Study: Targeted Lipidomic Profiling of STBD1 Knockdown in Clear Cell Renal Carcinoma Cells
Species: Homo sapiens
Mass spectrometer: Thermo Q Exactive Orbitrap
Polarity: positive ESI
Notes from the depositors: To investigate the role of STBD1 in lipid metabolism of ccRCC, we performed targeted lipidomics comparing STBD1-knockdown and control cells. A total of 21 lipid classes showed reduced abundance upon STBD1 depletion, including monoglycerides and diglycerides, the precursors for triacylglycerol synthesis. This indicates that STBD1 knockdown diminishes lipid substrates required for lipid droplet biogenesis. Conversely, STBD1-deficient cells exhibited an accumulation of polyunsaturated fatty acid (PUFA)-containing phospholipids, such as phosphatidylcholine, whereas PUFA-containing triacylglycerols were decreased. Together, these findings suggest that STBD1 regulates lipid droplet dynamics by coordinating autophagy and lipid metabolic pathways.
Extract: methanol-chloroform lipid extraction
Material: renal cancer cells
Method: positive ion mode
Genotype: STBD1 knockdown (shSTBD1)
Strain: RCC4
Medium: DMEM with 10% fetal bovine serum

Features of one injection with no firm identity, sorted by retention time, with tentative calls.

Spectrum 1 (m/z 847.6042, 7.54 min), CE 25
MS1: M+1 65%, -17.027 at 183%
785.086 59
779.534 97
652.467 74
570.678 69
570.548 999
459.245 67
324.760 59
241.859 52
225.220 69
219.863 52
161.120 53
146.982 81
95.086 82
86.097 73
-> Fragments with one fitting formula: 95.086 C7H11+, 86.097 C5H12N+.

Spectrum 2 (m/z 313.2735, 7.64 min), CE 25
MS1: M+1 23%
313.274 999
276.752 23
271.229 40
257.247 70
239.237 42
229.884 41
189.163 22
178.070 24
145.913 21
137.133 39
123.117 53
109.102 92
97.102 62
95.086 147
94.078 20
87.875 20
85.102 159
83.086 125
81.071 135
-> A weak lead: MG 16:0, C19H38O4, [M+H-H2O]+. (p = 0.55).
Fragment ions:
- m/z 81.071 C6H9+
- m/z 83.086 C6H11+
- m/z 85.102 C6H13+
- m/z 95.086 C7H11+
- m/z 97.102 C7H13+
- m/z 109.102 C8H13+
- m/z 123.117 C9H15+
- m/z 137.133 C10H17+
- m/z 313.274 precursor

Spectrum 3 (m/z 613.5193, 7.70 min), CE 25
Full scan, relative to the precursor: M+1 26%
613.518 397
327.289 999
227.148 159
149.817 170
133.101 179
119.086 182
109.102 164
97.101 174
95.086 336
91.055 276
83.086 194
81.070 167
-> Best ion formula, uncertain: C40H69O4+.

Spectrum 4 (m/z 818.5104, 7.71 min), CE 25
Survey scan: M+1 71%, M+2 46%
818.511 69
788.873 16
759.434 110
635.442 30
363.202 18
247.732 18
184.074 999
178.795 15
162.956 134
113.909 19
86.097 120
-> Probably PC 36:5, C44H78NO8P, as [M+K]+. This ion alone may not settle the call. (p = 0.87).
Fragment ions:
- m/z 86.097 C5H12N+
- m/z 162.956 C2H5KO4P+
- m/z 818.511 precursor

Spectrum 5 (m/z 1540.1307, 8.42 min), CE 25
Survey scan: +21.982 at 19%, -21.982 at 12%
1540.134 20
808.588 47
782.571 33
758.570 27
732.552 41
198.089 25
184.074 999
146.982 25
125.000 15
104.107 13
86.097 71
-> Best ion formula, uncertain: C86H161N2O16P2+.
Fragment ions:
- m/z 86.097 C5H12N+
- m/z 184.074 C5H15NO4P+
- m/z 1540.134 precursor

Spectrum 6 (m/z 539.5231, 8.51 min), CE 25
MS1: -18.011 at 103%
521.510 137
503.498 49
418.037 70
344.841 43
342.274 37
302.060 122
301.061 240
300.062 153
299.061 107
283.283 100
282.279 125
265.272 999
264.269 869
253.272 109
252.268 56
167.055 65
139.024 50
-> The ion is C34H68NO3+. The selected precursor is its M+1 isotope peak.

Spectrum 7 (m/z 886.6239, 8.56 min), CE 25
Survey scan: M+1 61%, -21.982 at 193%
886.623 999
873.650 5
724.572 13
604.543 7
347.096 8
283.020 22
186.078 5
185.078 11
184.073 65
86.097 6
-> Losses from the precursor: C6H10O5 to 724.572. Fragments with one fitting formula: 86.097 C5H12N+.

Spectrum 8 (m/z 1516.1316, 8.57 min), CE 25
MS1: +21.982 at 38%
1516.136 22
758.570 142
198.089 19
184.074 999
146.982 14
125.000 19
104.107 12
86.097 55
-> Probably PC 34:2, C42H80NO8P, as [2M+H]+. This ion alone may not settle the call. (p = 0.80).
Fragment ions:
- m/z 86.097 C5H12N+
- m/z 184.074 C5H15NO4P+
- m/z 1516.136 precursor

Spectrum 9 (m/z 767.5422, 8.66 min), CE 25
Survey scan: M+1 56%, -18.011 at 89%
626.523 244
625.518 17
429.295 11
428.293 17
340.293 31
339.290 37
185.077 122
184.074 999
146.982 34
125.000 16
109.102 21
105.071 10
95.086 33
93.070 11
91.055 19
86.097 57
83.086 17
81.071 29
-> The ion is C43H77NO8P+. Class: Glycerophospholipids. The selected precursor is its M+1 isotope peak. (p = 0.97)

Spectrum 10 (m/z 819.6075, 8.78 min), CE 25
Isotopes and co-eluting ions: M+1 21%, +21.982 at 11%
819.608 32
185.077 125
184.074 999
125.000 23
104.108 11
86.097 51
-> Probably PC O-40:7, C48H84NO7P, as [M+H]+. The selected precursor is its M+1 isotope peak. (p = 0.82)

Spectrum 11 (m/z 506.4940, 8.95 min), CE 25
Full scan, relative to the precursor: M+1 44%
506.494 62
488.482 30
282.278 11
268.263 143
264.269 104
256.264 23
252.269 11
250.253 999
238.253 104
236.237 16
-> The ion is C33H64NO2+.

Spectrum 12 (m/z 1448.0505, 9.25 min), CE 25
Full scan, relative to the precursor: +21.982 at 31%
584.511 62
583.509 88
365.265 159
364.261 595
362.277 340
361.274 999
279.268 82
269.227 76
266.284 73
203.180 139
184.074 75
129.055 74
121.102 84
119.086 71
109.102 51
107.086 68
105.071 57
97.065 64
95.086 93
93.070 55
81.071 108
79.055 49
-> Best ion formula, uncertain: C82H149N2O14P2+. This ion alone may not settle the call.

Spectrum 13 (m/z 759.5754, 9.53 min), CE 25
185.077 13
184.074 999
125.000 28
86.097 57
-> Probably PC 34:2, C42H80NO8P, as [M+H]+. The selected precursor is its M+1 isotope peak. (p = 0.88)

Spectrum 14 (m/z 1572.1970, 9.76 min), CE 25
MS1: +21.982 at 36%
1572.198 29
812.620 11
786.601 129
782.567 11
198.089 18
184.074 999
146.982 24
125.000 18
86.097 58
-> A weak lead: PC 36:2, C44H84NO8P, [2M+H]+. This ion alone may not settle the call. (p = 0.67).
Fragment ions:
- m/z 86.097 C5H12N+
- m/z 184.074 C5H15NO4P+
- m/z 1572.198 precursor

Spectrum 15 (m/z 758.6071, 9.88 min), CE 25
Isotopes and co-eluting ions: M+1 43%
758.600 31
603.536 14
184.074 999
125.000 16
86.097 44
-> Ion C43H85NO7P+, likely [M+H]+ of C43H84NO7P; structure open. Class: Glycerophospholipids. (p = 0.87).
Fragment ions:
- m/z 86.097 C5H12N+
- m/z 184.074 C5H15NO4P+

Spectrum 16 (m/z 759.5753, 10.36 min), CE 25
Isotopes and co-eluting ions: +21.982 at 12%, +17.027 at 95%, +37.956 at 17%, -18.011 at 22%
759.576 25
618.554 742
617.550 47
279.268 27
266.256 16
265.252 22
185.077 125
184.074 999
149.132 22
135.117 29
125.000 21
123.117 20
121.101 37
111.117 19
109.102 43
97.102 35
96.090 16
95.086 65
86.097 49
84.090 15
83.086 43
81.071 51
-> Fragments with one fitting formula: 95.086 C7H11+, 81.071 C6H9+.

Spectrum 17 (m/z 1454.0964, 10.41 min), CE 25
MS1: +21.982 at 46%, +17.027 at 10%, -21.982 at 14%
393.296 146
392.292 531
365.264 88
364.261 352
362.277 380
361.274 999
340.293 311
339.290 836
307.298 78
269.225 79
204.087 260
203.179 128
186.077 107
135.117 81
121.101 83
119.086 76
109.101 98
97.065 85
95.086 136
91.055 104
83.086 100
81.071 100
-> Fragments with one fitting formula: 119.086 C9H11+, 109.101 C8H13+, 97.065 C6H9O+, 95.086 C7H11+, 91.055 C7H7+, 83.086 C6H11+, 81.071 C6H9+.

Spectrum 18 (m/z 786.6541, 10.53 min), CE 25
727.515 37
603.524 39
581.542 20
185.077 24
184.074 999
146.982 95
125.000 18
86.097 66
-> Probably SM 40:2;O2, C45H89N2O6P, as [M+H]+. The selected precursor is its M+1 isotope peak. (p = 0.82) The spectrum may be mixed.

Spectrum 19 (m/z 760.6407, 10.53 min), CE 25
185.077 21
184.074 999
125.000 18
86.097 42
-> [M+H]+ of SM 38:1;O2, C43H87N2O6P. The selected precursor is its M+1 isotope peak. (p = 0.93) The spectrum may be mixed.

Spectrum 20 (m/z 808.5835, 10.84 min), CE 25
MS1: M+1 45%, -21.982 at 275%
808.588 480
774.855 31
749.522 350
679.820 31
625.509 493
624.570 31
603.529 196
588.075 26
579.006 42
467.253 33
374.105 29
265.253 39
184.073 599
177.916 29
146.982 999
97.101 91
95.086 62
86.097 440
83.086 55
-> Ion C44H84NNaO8P+, likely [M+Na]+ of C44H84NO8P; structure open. Class: Glycerophospholipids. (p = 0.71).
Fragment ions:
- m/z 83.086 C6H11+
- m/z 86.097 C5H12N+
- m/z 95.086 C7H11+
- m/z 97.101 C7H13+
- m/z 146.982 C2H5NaO4P+
- m/z 808.588 precursor

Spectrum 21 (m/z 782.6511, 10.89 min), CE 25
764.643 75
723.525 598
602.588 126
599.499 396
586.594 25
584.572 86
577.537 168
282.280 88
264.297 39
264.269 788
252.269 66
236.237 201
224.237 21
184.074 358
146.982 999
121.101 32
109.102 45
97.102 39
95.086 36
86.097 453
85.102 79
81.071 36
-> Fragments with one fitting formula: 86.097 C5H12N+, 85.102 C6H13+. The spectrum may be mixed.

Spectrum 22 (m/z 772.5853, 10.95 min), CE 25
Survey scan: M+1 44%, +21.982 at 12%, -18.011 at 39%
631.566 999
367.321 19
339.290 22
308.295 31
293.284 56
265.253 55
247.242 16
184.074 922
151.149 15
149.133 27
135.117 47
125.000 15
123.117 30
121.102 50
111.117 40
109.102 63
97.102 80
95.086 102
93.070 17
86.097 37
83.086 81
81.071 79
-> The ion is C43H83NO8P+. Class: Glycerophospholipids. (p = 1.00).
Fragment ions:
- m/z 81.071 C6H9+
- m/z 83.086 C6H11+
- m/z 95.086 C7H11+
- m/z 97.102 C7H13+
- m/z 109.102 C8H13+
- m/z 111.117 C8H15+
- m/z 121.102 C9H13+
- m/z 135.117 C10H15+
- m/z 184.074 C5H15NO4P+
